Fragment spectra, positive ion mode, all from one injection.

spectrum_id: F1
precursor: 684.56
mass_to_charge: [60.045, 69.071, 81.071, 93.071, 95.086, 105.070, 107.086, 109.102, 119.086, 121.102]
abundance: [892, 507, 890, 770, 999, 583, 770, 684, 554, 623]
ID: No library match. No confident formula. Low-mass fragments fit 119.086 C9H11+, 109.102 C8H13+, 107.086 C8H11+, 105.070 C8H9+, 95.086 C7H11+, 93.071 C7H9+, 81.071 C6H9+. Elutes at 511 s.

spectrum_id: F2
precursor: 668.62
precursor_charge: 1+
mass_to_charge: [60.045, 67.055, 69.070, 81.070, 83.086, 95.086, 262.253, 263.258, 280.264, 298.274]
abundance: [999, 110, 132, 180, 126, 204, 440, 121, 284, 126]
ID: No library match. No confident formula. Low-mass fragments fit 95.086 C7H11+, 83.086 C6H11+, 81.070 C6H9+, 69.070 C5H9+. Elutes at 517 s.

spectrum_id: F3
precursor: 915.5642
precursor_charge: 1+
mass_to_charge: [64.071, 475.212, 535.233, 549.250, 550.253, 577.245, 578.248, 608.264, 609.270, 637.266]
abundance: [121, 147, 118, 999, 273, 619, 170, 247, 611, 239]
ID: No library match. No confident formula. Elutes at 514 s.

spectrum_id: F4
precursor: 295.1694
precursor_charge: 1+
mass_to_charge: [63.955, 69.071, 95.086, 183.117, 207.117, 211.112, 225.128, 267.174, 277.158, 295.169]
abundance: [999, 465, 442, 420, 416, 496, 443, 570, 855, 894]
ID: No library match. No confident formula. Low-mass fragments fit 95.086 C7H11+. Elutes at 518 s.

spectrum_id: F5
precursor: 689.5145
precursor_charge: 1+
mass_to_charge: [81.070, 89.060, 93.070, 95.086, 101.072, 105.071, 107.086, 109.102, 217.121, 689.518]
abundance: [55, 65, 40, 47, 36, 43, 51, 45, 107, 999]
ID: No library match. No confident formula. Low-mass fragments fit 109.102 C8H13+, 107.086 C8H11+, 101.072 C4H9N2O+, 95.086 C7H11+, 93.070 C7H9+, 81.070 C6H9+. Elutes at 519 s.

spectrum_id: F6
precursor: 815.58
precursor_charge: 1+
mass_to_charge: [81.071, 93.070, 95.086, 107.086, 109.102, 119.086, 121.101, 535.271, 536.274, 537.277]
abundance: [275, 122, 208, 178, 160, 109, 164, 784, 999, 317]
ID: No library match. No confident formula. Low-mass fragments fit 119.086 C9H11+, 109.102 C8H13+, 107.086 C8H11+, 95.086 C7H11+, 93.070 C7H9+, 81.071 C6H9+. Elutes at 511 s.

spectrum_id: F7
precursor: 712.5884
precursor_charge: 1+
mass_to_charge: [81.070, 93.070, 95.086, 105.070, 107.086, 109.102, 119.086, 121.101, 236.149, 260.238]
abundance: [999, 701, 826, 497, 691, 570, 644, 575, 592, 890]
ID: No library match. No confident formula. Low-mass fragments fit 119.086 C9H11+, 109.102 C8H13+, 107.086 C8H11+, 105.070 C8H9+, 95.086 C7H11+, 93.070 C7H9+, 81.070 C6H9+. Elutes at 515 s.

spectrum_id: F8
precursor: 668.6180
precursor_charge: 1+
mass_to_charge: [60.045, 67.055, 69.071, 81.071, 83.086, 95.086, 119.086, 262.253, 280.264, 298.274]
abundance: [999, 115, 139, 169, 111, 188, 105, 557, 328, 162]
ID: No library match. No confident formula. Low-mass fragments fit 119.086 C9H11+, 95.086 C7H11+. Elutes at 516 s.

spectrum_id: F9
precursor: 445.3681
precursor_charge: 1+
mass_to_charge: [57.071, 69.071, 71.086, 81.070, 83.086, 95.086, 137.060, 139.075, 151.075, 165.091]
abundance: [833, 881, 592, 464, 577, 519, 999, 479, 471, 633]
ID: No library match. No confident formula. Low-mass fragments fit 95.086 C7H11+, 83.086 C6H11+, 81.070 C6H9+. Elutes at 518 s.

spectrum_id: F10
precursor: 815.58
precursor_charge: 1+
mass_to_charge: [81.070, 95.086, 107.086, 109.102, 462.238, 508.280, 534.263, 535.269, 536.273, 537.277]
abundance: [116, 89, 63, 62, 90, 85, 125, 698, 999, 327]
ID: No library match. No confident formula. Low-mass fragments fit 109.102 C8H13+, 107.086 C8H11+, 95.086 C7H11+, 81.070 C6H9+. Elutes at 514 s.

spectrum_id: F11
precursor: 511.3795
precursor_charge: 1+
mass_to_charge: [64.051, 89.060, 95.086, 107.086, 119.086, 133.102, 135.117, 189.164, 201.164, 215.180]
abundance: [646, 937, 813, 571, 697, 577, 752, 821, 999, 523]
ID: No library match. No confident formula. Low-mass fragments fit 119.086 C9H11+, 107.086 C8H11+, 89.060 C4H9O2+. Often a marker: 89.060 (polyethylene glycol unit); isomers are possible. Elutes at 517 s.

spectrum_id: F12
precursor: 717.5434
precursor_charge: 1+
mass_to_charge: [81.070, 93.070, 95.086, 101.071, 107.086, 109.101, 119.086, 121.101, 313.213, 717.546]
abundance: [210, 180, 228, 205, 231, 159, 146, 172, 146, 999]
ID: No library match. No confident formula. Low-mass fragments fit 119.086 C9H11+, 109.101 C8H13+, 107.086 C8H11+, 101.071 C4H9N2O+, 95.086 C7H11+, 93.070 C7H9+, 81.070 C6H9+. Elutes at 518 s.

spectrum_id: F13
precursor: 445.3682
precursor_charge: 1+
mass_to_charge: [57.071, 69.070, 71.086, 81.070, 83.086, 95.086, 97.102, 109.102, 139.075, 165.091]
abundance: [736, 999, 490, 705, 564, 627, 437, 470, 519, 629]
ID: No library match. No confident formula. Low-mass fragments fit 109.102 C8H13+, 97.102 C7H13+, 95.086 C7H11+, 83.086 C6H11+, 81.070 C6H9+, 71.086 C5H11+, 69.070 C5H9+. Elutes at 512 s.

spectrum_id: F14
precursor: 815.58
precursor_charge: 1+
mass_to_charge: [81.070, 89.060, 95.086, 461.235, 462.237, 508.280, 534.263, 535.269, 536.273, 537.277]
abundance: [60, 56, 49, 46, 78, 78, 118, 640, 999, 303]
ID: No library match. No confident formula. Low-mass fragments fit 89.060 C4H9O2+, 81.070 C6H9+. Elutes at 518 s.

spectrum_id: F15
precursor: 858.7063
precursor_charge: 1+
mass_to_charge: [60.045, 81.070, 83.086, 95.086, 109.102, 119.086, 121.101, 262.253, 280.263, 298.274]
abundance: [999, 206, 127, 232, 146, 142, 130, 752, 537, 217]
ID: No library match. No confident formula. Low-mass fragments fit 119.086 C9H11+, 109.102 C8H13+, 95.086 C7H11+, 83.086 C6H11+, 81.070 C6H9+. Elutes at 517 s.

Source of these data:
Source: Euphorbiaceae
Instrument: Q-Exactive Plus
Preparation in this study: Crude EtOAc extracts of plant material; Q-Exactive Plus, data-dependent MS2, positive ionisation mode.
Setting: New Caledonia
Material: plant crude extract
Extract: ethyl acetate
Method: Q-Exactive Plus, ddMS2, positive mode
Project: New Caledonian Euphorbiaceae part1
